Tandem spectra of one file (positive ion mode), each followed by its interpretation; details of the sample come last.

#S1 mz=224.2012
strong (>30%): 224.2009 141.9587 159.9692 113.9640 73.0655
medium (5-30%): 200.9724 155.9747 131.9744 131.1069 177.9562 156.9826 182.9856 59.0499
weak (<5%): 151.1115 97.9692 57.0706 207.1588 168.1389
Composition C14H26NO+; not identified further. Much of the strong signal is not assigned to this ion. tR 565 s.

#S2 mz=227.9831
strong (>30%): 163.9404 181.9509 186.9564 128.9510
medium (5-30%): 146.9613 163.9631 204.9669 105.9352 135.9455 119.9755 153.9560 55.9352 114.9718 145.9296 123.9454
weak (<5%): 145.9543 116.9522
Likely inorganic or metal-containing ion. Confidence 0.80. tR 567 s.

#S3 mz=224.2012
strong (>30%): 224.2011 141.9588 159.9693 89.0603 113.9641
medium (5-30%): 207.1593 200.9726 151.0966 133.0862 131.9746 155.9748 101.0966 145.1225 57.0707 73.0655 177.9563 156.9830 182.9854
Composition C14H26NO+; not identified further. Much of the strong signal is not assigned to this ion. tR 658 s.

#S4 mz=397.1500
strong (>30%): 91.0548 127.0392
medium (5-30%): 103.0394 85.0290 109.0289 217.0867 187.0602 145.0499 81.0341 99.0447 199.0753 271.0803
Composition C19H25O9+; not identified further. Confidence 0.99. tR 608 s.
Ranked candidates: CC(O)(CC(=O)O)CC(=O)OCC1OC(OCc2ccccc2)C(O)C(O)C1O as [M+H-H2O]+ 30%; CC(=O)OCC1OC(OCc2ccccc2)C(O)C(OC(C)=O)C1OC(C)=O as [M+H]+ 12%; something else 58%

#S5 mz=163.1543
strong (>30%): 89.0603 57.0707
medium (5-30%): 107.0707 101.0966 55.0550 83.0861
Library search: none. Formula: undetermined. tR 579 s.

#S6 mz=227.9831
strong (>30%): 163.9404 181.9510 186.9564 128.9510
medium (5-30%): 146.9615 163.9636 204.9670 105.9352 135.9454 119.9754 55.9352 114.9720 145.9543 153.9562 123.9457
Likely inorganic or metal-containing ion. Confidence 0.80. tR 648 s.

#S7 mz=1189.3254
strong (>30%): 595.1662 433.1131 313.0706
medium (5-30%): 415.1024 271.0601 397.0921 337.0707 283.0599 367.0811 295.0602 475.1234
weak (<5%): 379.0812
Composition C54H61O30+; not identified further. Confidence 1.00. tR 580 s.

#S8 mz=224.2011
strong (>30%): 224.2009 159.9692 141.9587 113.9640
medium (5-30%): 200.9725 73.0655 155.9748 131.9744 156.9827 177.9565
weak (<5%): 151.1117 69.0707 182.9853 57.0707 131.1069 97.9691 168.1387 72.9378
Composition C14H26NO+; not identified further. Much of the strong signal is not assigned to this ion. tR 587 s.

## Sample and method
Source: Piper sarmentosum
Mass spectrometer: Q Exactive
Run details: material: leaf
Dataset: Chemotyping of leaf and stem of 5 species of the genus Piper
Tags: piper
